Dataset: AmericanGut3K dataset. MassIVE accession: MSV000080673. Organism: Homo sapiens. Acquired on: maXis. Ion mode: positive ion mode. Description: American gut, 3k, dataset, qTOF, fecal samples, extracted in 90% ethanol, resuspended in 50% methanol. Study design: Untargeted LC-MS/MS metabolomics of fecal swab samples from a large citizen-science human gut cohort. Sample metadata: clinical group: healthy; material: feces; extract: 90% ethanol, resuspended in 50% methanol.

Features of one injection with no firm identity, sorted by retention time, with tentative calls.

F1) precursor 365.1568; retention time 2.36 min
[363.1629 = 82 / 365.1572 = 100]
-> Best ion formula, uncertain: C14H30KO8+. Another ion of the same compound would help confirm this.

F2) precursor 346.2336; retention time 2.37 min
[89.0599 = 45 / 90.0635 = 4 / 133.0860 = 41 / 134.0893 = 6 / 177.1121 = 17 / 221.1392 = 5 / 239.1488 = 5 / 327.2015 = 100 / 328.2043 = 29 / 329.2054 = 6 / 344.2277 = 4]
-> [M+NH4]+ of C14H30O8; best candidate, uncertain: heptaethylene glycol, OCCOCCOCCOCCOCCOCCOCCO. What was isolated is the M+2 isotope of that ion.

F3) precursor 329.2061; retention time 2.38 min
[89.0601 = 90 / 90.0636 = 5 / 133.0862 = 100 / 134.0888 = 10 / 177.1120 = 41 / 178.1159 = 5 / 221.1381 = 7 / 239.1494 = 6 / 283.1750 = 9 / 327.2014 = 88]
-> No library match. Formula: undetermined. Small ions: 89.0601 C4H9O2+. Possible markers: 89.0601 (polyethylene glycol unit).

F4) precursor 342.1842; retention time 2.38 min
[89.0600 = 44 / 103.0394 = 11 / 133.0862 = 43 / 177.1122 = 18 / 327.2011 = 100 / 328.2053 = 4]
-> Reads as magnesium adduct ion (MgC18H28N3S+).

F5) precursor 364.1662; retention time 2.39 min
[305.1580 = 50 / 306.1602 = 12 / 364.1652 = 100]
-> Composition C21H22N3O3+; not identified further. This scan alone may not settle the call.

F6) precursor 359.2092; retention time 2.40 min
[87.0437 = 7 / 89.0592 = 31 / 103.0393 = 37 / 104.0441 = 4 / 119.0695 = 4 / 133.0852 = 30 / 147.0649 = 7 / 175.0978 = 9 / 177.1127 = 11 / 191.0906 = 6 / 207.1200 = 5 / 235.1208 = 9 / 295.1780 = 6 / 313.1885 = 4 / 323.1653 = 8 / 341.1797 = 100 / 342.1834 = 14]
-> Reads as magnesium adduct ion (MgC17H35O4S+).

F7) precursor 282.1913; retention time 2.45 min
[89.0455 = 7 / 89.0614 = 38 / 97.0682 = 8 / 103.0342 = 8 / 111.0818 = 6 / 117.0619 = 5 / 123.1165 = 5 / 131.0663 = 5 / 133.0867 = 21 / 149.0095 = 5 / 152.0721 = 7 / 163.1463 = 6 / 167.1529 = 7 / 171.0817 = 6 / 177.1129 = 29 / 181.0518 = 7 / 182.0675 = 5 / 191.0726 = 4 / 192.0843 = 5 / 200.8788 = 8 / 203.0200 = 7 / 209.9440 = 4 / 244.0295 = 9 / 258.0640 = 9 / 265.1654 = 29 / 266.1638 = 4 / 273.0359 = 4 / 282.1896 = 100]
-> Composition C12H28NO6+; not identified further. This scan alone may not settle the call.

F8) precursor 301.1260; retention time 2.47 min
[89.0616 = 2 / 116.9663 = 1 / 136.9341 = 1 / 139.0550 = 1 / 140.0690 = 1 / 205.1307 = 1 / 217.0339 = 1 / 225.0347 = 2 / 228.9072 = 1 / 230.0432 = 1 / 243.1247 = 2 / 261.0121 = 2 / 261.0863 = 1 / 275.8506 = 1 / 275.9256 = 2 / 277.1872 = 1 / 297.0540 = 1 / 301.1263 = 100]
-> Best ion formula, uncertain: C12H22NaO7+. Another ion of the same compound would help confirm this.

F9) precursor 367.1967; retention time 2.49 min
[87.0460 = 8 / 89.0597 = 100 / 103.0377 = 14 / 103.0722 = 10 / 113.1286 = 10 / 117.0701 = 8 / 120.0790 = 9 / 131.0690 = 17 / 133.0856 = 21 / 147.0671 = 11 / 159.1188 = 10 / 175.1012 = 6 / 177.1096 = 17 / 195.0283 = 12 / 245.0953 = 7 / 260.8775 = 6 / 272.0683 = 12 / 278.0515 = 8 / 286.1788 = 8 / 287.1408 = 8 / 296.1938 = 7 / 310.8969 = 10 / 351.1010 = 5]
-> Best ion formula, uncertain: C16H31O9+.
Peaks: 195.0283: C9H7O5+; 131.0690: C6H11O3+; 117.0701: C9H9+; 103.0377: C4H7O3+; 89.0597: C4H9O2+

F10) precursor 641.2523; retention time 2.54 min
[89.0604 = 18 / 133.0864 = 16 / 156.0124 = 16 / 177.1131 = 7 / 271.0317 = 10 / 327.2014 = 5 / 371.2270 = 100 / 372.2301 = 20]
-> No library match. Formula: undetermined. Small ions: 89.0604 C4H9O2+. Possible markers: 89.0604 (polyethylene glycol unit).

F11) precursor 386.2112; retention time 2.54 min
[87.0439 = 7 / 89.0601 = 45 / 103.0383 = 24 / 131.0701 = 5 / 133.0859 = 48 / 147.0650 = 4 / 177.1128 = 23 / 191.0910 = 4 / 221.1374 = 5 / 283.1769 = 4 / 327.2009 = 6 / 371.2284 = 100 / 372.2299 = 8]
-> Reads as magnesium adduct ion (MgC13H34N2O9+). This scan alone may not settle the call.

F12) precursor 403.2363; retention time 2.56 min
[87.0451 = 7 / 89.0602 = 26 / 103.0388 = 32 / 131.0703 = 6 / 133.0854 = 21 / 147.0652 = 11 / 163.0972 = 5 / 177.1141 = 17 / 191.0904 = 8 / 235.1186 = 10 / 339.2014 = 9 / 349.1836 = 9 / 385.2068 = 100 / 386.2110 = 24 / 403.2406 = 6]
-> Reads as magnesium adduct ion (MgC14H36N4O6Na+).

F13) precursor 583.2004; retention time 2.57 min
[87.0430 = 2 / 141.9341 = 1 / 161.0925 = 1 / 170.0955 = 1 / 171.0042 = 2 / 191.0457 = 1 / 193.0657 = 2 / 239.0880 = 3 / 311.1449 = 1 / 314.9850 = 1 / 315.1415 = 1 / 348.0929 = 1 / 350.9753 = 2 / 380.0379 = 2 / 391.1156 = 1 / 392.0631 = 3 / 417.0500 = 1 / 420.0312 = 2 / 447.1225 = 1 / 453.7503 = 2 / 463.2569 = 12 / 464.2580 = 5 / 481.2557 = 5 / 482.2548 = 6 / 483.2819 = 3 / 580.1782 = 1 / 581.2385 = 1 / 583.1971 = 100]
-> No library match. Formula: undetermined. Small ions: 170.0955 C12H12N+, 87.0430 C4H7O2+.

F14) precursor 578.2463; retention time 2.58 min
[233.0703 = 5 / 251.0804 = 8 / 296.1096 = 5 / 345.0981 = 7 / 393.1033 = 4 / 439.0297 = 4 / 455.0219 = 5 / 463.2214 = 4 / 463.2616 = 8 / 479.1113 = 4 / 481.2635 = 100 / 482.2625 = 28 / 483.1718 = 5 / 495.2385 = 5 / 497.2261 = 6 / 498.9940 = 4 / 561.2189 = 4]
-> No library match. Formula: undetermined.

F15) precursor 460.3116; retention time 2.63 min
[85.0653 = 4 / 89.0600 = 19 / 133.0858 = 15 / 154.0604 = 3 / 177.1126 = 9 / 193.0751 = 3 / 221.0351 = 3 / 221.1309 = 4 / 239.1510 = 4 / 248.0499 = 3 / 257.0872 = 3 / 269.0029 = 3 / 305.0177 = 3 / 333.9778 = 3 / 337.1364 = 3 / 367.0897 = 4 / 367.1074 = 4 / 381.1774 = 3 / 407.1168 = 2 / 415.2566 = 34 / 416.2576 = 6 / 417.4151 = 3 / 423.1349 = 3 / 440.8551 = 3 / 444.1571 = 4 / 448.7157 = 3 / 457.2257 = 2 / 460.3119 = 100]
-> Best ion formula, uncertain: C20H46NO10+. This scan alone may not settle the call.

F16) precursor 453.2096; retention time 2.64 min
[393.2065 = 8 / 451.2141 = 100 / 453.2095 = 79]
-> Composition C18H38KO10+; not identified further. Another ion of the same compound would help confirm this.

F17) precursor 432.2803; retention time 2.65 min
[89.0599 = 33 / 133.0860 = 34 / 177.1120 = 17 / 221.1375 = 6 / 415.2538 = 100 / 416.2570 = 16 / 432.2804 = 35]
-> Likely Nonaethylene glycol, OCCOCCOCCOCCOCCOCCOCCOCCOCCO (C18H38O10, [M+NH4]+).
Peaks: 432.2804: C18H42NO10+ (precursor); 415.2538: C18H39O10+ (NH3 lost); 221.1375: C10H21O5+; 89.0599: C4H9O2+
Structure candidates for C18H38O10 [M+NH4]+, most likely first: Nonaethylene glycol, OCCOCCOCCOCCOCCOCCOCCOCCOCCO, p=0.87; other, p=0.13

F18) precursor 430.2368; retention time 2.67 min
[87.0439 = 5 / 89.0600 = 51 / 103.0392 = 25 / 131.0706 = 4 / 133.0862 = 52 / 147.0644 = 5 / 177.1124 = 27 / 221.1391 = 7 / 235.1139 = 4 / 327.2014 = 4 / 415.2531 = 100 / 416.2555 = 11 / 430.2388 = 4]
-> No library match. Formula: undetermined. Small ions: 103.0392 C4H7O3+, 89.0600 C4H9O2+, 87.0439 C4H7O2+. Possible markers: 89.0600 (polyethylene glycol unit).

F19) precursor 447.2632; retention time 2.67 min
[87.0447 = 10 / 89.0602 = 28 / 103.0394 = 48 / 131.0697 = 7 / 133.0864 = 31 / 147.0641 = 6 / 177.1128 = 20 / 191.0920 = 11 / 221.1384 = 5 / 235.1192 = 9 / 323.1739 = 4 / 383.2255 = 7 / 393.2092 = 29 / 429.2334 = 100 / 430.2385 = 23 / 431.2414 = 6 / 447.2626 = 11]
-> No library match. Formula: undetermined. Small ions: 103.0394 C4H7O3+, 89.0602 C4H9O2+, 87.0447 C4H7O2+. Possible markers: 89.0602 (polyethylene glycol unit).
